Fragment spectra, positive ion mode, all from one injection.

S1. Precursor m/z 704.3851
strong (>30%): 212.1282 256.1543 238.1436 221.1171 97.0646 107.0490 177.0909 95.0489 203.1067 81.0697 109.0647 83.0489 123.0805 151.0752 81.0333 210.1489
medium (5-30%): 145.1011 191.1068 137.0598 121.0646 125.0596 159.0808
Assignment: Tentative composition C34H58NO14+. (p = 0.61). Observed at 0.8 min.
Assigned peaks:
  81.0333 = C5H5O+
  81.0697 = C6H9+
  83.0489 = C5H7O+
  95.0489 = C6H7O+
  97.0646 = C6H9O+
  107.0490 = C7H7O+
  109.0647 = C7H9O+
  121.0646 = C8H9O+
  123.0805 = C8H11O+
  125.0596 = C7H9O2+
  137.0598 = C8H9O2+
  145.1011 = C11H13+
  151.0752 = C9H11O2+
  159.0808 = C11H11O+
  177.0909 = C11H13O2+
  191.1068 = C12H15O2+
  203.1067 = C13H15O2+
  210.1489 = C12H20NO2+
  212.1282 = C11H18NO3+
  221.1171 = C13H17O3+
  238.1436 = C13H20NO3+
  256.1543 = C13H22NO4+

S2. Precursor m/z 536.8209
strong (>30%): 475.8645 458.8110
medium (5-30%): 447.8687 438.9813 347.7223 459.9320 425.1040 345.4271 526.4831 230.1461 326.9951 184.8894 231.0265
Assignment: Likely inorganic or metal-containing ion. (p = 0.65). Observed at 0.9 min.

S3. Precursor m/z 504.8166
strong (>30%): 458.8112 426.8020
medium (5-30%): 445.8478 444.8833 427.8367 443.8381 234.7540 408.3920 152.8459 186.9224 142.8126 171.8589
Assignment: Likely inorganic or metal-containing ion. (p = 0.65). Observed at 0.9 min.

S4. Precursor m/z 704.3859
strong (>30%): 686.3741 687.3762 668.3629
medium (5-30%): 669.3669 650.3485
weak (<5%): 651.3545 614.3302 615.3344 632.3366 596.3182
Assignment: Losses from the precursor: H2O to 686.3741, 2 H2O to 668.3629. Observed at 2.8 min.

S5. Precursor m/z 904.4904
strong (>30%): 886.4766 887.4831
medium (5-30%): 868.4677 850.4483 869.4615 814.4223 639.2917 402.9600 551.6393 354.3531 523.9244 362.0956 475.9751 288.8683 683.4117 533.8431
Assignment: Losses from the precursor: H2O to 886.4766, 2 H2O to 868.4677. Observed at 3.0 min.

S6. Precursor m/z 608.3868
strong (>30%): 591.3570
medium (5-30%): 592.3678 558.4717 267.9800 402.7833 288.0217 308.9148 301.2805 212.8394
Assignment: Tentatively HO-PEG13-OH, OCCOCCOCCOCCOCCOCCOCCOCCOCCOCCOCCOCCOCCO (C26H54O14, [M+NH4]+). A better scan would help confirm this. (p = 0.55). Observed at 3.6 min.
Candidates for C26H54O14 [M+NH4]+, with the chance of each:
  HO-PEG13-OH, OCCOCCOCCOCCOCCOCCOCCOCCOCCOCCOCCOCCOCCO (0.55)
  none of these (0.45)
Assigned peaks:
  591.3570 = C26H55O14+ loss of NH3

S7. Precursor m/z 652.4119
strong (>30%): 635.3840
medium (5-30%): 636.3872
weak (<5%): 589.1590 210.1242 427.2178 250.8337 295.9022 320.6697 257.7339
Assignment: [M+NH4]+ of C28H58O15, probably HO-PEG14-OH, OCCOCCOCCOCCOCCOCCOCCOCCOCCOCCOCCOCCOCCOCCO. A better scan would help confirm this. (p = 0.79). Observed at 3.7 min.
Candidates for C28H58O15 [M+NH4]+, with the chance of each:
  HO-PEG14-OH, OCCOCCOCCOCCOCCOCCOCCOCCOCCOCCOCCOCCOCCOCCO (0.79)
  none of these (0.21)
Assigned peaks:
  635.3840 = C28H59O15+ loss of NH3

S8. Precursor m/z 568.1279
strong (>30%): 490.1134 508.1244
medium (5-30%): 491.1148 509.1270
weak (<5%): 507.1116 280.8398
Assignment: Ranked ion formulas (unconfirmed): C22H27NNaO15+ (score 0.50, explains 80%); C17H31NO18P+ (score 0.10, explains 80%). Observed at 5.3 min.

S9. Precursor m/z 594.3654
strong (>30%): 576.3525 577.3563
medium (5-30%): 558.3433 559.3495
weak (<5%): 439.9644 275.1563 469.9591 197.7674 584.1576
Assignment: Tentative composition C32H52NO9+. (p = 0.60). Observed at 5.3 min.
Candidates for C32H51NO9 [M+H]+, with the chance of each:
  CCC(C)C(=O)OC1C(O)C2C(CN3CC(C)CCC3C2(C)O)C2CC34OC5(O)C(O)CCC3(C)C5CC(O)C4C21O (0.08)
  CCC(C)C(=O)OC12C(O)C(O)C3C(CN4CC(C)CCC4C3(C)O)C1CC13OC4(O)C(O)CCC1(C)C4CC(O)C23 (0.05)
  Protoveratridine, CCC(C)C(=O)OC1CCC2(C)C3CC(O)C4C5(O)C(O)C(O)C6C(CN7CC(C)CCC7C6(C)O)C5CC42OC13O (0.04)
  CCC(C)C(=O)C12CC(O)C3C4(O)C(O)C(O)C5C(CN6CC(C)CCC6C5(C)O)C4CC34OC1(O)C(O)CCC42C (0.04)
  none of these (0.79)
Assigned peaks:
  558.3433 = C32H48NO7+ loss of 2 H2O
  576.3525 = C32H50NO8+ loss of H2O

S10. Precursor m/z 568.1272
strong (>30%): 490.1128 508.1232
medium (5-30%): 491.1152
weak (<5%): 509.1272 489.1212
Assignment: Ranked ion formulas (unconfirmed): C28H26NO10S+ (score 0.76, explains 82%). Under C28H26NO10S+: fragments: 508.1232 C26H22NO10+, 490.1128 C26H20NO9+. Observed at 6.7 min.

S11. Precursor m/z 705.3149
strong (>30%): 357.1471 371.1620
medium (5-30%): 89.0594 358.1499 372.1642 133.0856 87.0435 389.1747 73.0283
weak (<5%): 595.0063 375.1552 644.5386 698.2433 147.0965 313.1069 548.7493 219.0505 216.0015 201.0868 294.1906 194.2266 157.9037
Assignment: Small ions: 133.0856 C6H13O3+, 89.0594 C4H9O2+, 87.0435 C4H7O2+, 73.0283 C3H5O2+. Often a marker: 89.0594 (polyethylene glycol unit); isomers are possible. Observed at 8.8 min.

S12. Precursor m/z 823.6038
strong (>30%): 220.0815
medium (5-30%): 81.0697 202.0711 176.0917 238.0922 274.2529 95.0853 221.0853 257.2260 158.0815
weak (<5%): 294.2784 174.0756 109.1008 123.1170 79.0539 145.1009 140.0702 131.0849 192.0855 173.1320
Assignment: Small ions: 158.0815 C7H12NO3+, 95.0853 C7H11+, 81.0697 C6H9+. Observed at 8.9 min.

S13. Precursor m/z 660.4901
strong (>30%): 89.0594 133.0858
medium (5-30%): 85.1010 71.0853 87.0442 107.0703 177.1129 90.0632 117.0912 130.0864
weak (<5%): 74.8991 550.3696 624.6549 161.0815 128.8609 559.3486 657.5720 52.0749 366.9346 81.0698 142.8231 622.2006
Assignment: Tentatively CCCCCCCCCCOCCOCCOCCOCCOCCOCCOCCOCCOCCOCCOCCO or a related isomer (C32H66O12, [M+NH4]+). (p = 0.57). Observed at 8.9 min.
Candidates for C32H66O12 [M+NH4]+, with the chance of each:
  CCCCCCCCCCOCCOCCOCCOCCOCCOCCOCCOCCOCCOCCOCCO (0.57)
  none of these (0.43)
Assigned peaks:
  71.0853 = C5H11+
  81.0698 = C6H9+
  85.1010 = C6H13+
  87.0442 = C4H7O2+
  89.0594 = C4H9O2+
  107.0703 = C4H11O3+
  117.0912 = C6H13O2+
  133.0858 = C6H13O3+
  161.0815 = C7H13O4+

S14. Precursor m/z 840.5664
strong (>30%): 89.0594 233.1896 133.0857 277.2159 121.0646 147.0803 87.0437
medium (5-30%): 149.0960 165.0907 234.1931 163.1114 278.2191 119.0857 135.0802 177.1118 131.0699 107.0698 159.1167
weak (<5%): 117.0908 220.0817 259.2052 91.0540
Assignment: Likely formula C42H78O15 ([M+NH4]+, ion C42H82NO15+). (p = 0.71). Observed at 9.0 min.
Candidates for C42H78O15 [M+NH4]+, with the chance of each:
  Triton X-100.14, CC(C)(C)CC(C)(C)c1ccc(OCCOCCOCCOCCOCCOCCOCCOCCOCCOCCOCCOCCOCCOCCO)cc1 (0.30)
  CCCCCCCCc1ccc(OCCOCCOCCOCCOCCOCCOCCOCCOCCOCCOCCOCCOCCOCCO)cc1 (0.15)
  none of these (0.55)
Assigned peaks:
  87.0437 = C4H7O2+
  89.0594 = C4H9O2+
  91.0540 = C7H7+
  107.0698 = C4H11O3+
  117.0908 = C6H13O2+
  119.0857 = C9H11+
  121.0646 = C8H9O+
  131.0699 = C6H11O3+
  133.0857 = C6H13O3+
  135.0802 = C9H11O+
  147.0803 = C10H11O+
  149.0960 = C10H13O+
  159.1167 = C12H15+
  163.1114 = C11H15O+
  165.0907 = C10H13O2+
  177.1118 = C8H17O4+
  220.0817 = C8H14NO6+
  233.1896 = C16H25O+
  259.2052 = C18H27O+
  277.2159 = C18H29O2+

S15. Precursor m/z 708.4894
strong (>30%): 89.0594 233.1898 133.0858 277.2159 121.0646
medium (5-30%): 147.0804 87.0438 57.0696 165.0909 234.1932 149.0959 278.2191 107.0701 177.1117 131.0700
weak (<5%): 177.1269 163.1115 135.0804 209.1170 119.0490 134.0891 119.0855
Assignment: Tentatively Octoxynol-11, CC(C)(C)CC(C)(C)c1ccc(OCCOCCOCCOCCOCCOCCOCCOCCOCCOCCOCCO)cc1 (C36H66O12, [M+NH4]+). (p = 0.56). Observed at 9.0 min.
Candidates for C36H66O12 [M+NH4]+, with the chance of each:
  Octoxynol-11, CC(C)(C)CC(C)(C)c1ccc(OCCOCCOCCOCCOCCOCCOCCOCCOCCOCCOCCO)cc1 (0.56)
  CCCCCCCCc1ccc(OCCOCCOCCOCCOCCOCCOCCOCCOCCOCCOCCO)cc1 (0.08)
  none of these (0.36)
Assigned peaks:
  57.0696 = C4H9+
  87.0438 = C4H7O2+
  89.0594 = C4H9O2+
  107.0701 = C4H11O3+
  121.0646 = C8H9O+
  131.0700 = C6H11O3+
  133.0858 = C6H13O3+
  135.0804 = C9H11O+
  147.0804 = C10H11O+
  149.0959 = C10H13O+
  163.1115 = C11H15O+
  165.0909 = C10H13O2+
  177.1117 = C8H17O4+
  177.1269 = C12H17O+
  233.1898 = C16H25O+
  277.2159 = C18H29O2+

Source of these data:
Acquired on: LTQ Orbitrap Elite
Run type: standard
Material: palytoxin standard
Data set: Non-targted LC-MS/MS of Ostreopsis exometabolome from culture PPL extracts and PLTX standard
Keywords: Ostreopsis, DOM, exometabolome
